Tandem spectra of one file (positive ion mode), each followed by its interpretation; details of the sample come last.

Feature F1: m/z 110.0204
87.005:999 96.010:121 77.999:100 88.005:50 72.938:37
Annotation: Reads as magnesium adduct ion (MgC2H4N3O+). A better scan would help confirm this. Confidence 0.89. RT = 136 s

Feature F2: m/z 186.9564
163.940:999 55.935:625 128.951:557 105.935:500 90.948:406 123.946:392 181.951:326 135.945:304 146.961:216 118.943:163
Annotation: Likely inorganic or metal-containing ion. Confidence 0.80. RT = 137 s

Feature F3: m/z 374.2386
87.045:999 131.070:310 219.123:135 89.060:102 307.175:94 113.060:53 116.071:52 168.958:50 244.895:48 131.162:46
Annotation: Best ion formula, uncertain: C15H36NO9+. Confidence 0.66. RT = 139 s.
Assigned peaks: m/z 87.045 C4H7O2+; m/z 89.060 C4H9O2+; m/z 113.060 C6H9O2+; m/z 131.070 C6H11O3+; m/z 307.175 C14H27O7+ loss of CH9NO2
Candidates for C15H32O9 [M+NH4]+, with the chance of each: COC(O)COCCOCCOCCOCCOCCOCCO, p=0.41; not listed, p=0.59

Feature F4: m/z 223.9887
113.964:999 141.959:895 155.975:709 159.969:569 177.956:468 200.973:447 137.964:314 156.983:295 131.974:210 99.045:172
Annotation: Likely inorganic or metal-containing ion. Confidence 0.80. RT = 140 s

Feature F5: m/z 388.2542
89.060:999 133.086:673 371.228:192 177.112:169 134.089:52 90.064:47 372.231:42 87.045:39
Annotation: Likely Octaethylene glycol, OCCOCCOCCOCCOCCOCCOCCOCCO (C16H34O9, [M+NH4]+). Class: Organooxygen compounds. Confidence 0.89. RT = 143 s.
Assigned peaks: m/z 89.060 C4H9O2+; m/z 133.086 C6H13O3+; m/z 177.112 C8H17O4+; m/z 371.228 C16H35O9+ loss of NH3
Candidates for C16H34O9 [M+NH4]+, with the chance of each: Octaethylene glycol, OCCOCCOCCOCCOCCOCCOCCOCCO, p=0.89; not listed, p=0.11

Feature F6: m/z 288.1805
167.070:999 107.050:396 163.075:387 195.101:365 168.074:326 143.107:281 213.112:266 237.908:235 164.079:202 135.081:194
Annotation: The ion is C14H26NO5+. A better scan would help confirm this. Much of the strong signal is not assigned to this ion. RT = 144 s

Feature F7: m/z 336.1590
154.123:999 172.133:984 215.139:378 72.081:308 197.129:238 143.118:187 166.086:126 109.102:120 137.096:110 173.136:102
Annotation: Best ion formula, uncertain: C13H26N3O5S+. This spectrum alone may not be enough to confirm it. Confidence 0.75. RT = 147 s.
Assigned peaks: m/z 72.081 C4H10N+; m/z 109.102 C8H13+; m/z 137.096 C9H13O+; m/z 143.118 C7H15N2O+; m/z 154.123 C9H16NO+; m/z 166.086 C9H12NO2+; m/z 172.133 C9H18NO2+; m/z 197.129 C10H17N2O2+; m/z 215.139 C10H19N2O3+

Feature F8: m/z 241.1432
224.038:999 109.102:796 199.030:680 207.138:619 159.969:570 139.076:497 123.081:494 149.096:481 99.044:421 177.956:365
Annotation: C13H21O4+; most likely C13H20O4 as [M+H]+. No structure assigned. Confidence 0.82. RT = 149 s.
Assigned peaks: m/z 99.044 C5H7O2+; m/z 109.102 C8H13+; m/z 123.081 C8H11O+; m/z 139.076 C8H11O2+; m/z 149.096 C10H13O+ loss of C3H8O3

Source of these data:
Sample origin: Homo sapiens
MS platform: Q Exactive
Study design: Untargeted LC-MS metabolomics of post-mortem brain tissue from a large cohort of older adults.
Sample: material: brain tissue
Study: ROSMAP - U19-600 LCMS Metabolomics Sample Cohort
